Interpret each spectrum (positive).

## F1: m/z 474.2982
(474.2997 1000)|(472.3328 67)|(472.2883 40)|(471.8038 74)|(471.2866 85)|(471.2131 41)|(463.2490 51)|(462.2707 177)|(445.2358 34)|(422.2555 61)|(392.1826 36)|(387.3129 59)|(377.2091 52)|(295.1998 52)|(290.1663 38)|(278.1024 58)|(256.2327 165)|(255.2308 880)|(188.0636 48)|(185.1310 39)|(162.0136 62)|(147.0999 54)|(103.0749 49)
Candidate ion formulas, none certain: C24H45NO6P+ (62% of fragment height). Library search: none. Retention 433 s.

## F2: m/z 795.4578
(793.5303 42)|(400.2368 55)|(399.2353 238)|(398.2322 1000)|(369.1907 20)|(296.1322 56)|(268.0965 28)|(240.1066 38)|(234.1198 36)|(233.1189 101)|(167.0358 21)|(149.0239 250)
[2M+H]+ of C24H31NO4; probably Diethylamino hydroxybenzoyl hexyl benzoate, CCCCCCOC(=O)c1ccccc1C(=O)c1ccc(N(CC)CC)cc1O or a near isomer. This ion alone may not settle the call. Confidence 0.71. Retention 426 s.
Peak formulas, by exact mass: 149.0239 C8H5O3+ | 233.1189 C14H17O3+ | 296.1322 C11H22NO8+ | 398.2322 C24H32NO4+

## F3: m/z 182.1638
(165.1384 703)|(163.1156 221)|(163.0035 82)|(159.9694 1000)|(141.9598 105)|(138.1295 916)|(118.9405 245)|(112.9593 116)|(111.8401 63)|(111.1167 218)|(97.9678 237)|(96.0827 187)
Ion formula probably C10H20N3+. This ion alone may not settle the call. Confidence 0.71. Retention 254 s.
Peak formulas, by exact mass: 96.0827 C6H10N+ (C4H10N2 lost) | 111.1167 C8H15+ (C2H5N3 lost) | 138.1295 C9H16N+ (CH4N2 lost) | 165.1384 C10H17N2+ (NH3 lost)

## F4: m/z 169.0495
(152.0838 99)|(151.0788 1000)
Ion formula probably C8H9O4+. Retention 202 s.

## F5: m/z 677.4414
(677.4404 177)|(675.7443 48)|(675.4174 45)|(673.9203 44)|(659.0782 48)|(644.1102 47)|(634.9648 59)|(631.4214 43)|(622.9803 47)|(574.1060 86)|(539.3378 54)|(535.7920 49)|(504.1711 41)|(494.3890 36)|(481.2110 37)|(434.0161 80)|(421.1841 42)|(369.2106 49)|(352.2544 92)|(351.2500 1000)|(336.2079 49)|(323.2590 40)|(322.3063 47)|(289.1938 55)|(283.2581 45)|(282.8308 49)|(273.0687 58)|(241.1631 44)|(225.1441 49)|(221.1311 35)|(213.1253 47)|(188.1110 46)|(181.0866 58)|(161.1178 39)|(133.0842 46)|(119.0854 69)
Tentatively CCCCCCCCCCCC(=O)OCCOCCOCCOCCOCCOCCOCCOCCOCCOCCOC or a related isomer (C33H66O12, [M+Na]+). This ion alone may not settle the call. Confidence 0.51. Retention 406 s.
Peak formulas, by exact mass: 119.0854 C9H11+ | 133.0842 C6H13O3+ | 181.0866 C10H13O3+ | 225.1441 C11H22NaO3+ | 539.3378 C26H51O11+ | 677.4404 precursor

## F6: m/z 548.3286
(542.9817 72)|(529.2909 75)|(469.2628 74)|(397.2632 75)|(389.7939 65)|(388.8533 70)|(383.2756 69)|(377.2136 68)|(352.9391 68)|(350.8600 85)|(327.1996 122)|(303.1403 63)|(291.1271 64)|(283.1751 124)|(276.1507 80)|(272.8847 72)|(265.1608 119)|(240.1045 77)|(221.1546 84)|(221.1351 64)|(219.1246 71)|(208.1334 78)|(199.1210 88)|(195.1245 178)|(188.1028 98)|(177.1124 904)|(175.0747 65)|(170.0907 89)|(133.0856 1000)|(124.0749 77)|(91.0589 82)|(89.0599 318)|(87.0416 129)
Ion formula probably C23H50NO13+. Confidence 0.58. Retention 232 s.
Chance of each structure for C23H46O13 [M+NH4]+: O=C(O)CCOCCOCCOCCOCCOCCOCCOCCOCCOCCOCCO 0.38 | something else 0.62
Peak formulas, by exact mass: 89.0599 C4H9O2+ | 133.0856 C6H13O3+ | 175.0747 C11H11O2+ | 177.1124 C8H17O4+ | 195.1245 C8H19O5+ | 208.1334 C12H18NO2+ | 219.1246 C10H19O5+ | 221.1351 C17H17+ | 221.1546 C14H21O2+ | 240.1045 C15H14NO2+ | 265.1608 C19H21O+ | 283.1751 C12H27O7+ | 327.1996 C14H31O8+ | 383.2756 C22H39O5+ | 397.2632 C22H37O6+ | 469.2628 C21H41O11+ (C2H9NO2 lost)

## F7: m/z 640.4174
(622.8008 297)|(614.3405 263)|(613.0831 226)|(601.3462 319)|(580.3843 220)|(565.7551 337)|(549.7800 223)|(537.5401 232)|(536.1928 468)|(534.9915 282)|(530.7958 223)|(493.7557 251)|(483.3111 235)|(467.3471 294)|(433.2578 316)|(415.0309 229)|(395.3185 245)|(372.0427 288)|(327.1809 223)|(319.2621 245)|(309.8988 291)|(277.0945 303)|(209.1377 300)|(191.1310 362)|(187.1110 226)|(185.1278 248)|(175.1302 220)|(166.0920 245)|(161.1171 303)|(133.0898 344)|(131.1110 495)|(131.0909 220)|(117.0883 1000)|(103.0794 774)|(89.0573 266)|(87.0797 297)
No formula scored well. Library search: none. Retention 355 s.

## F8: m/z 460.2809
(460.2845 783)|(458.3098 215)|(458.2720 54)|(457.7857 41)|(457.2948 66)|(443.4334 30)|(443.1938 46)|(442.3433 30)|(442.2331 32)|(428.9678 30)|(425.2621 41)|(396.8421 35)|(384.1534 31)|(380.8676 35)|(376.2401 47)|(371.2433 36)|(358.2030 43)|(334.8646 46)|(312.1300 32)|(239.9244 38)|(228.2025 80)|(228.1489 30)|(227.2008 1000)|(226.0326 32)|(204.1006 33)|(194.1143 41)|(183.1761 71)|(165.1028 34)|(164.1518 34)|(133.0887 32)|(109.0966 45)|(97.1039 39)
Candidate ion formulas, none certain: C21H44NNaO6P+ (52% of fragment height). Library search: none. Retention 396 s.

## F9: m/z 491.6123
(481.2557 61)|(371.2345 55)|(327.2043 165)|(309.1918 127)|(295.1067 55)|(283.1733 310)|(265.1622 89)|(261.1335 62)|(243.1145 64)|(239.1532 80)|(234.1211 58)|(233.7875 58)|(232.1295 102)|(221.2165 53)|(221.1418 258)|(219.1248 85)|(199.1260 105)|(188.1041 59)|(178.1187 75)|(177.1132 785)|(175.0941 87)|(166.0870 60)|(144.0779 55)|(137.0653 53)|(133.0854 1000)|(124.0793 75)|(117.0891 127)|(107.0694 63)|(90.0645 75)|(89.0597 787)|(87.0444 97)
Low-mass fragments fit 107.0694 C4H11O3+, 89.0597 C4H9O2+, 87.0444 C4H7O2+. No formula scored well. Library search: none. Retention 226 s.

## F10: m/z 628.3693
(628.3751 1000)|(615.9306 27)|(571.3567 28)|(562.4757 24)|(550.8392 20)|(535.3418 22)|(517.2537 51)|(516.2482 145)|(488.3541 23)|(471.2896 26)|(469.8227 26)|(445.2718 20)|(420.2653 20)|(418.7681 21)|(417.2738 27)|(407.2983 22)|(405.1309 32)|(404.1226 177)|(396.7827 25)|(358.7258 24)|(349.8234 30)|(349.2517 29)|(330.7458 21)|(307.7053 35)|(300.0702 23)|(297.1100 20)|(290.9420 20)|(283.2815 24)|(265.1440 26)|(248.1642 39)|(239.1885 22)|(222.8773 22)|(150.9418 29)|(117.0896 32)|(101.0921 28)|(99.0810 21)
Tentatively Bemotrizinol, CCCCC(CC)COc1ccc(-c2nc(-c3ccc(OC)cc3)nc(-c3ccc(OCC(CC)CCCC)cc3O)n2)c(O)c1 (C38H49N3O5, [M+H]+). A better scan would help confirm this. Confidence 0.52. Retention 587 s.
Chance of each structure for C38H49N3O5 [M+H]+: Bemotrizinol, CCCCC(CC)COc1ccc(-c2nc(-c3ccc(OC)cc3)nc(-c3ccc(OCC(CC)CCCC)cc3O)n2)c(O)c1 0.52 | CCCCC(CC)COc1cc(O)cc(-c2nc(-c3ccc(OC)cc3)nc(-c3ccc(OCC(CC)CCCC)cc3O)n2)c1 0.03 | something else 0.45
Peak formulas, by exact mass: 99.0810 C6H11O+ | 248.1642 C15H22NO2+ | 265.1440 C15H21O4+ | 297.1100 C18H17O4+ | 404.1226 C22H18N3O5+ | 407.2983 C28H39O2+ | 417.2738 C24H37N2O4+ | 516.2482 C30H34N3O5+ | 535.3418 C34H47O5+ (C4H3N3 lost) | 571.3567 C36H47N2O4+ (C2H3NO lost) | 628.3751 precursor

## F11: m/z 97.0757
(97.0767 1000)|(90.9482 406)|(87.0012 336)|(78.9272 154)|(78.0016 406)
Ion formula probably C5H9N2+. Retention 599 s.

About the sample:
Organism: Homo sapiens
Acquired on: maXis
Study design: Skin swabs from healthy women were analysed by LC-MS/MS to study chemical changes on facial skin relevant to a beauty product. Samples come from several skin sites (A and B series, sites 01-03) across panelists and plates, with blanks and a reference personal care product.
Method: C18 reverse phase, ESI positive, maXis
Material: facial skin swab
Clinical group: healthy
Extract: ethanol-water 1:1
Title: Shiseido skin samples
Accession: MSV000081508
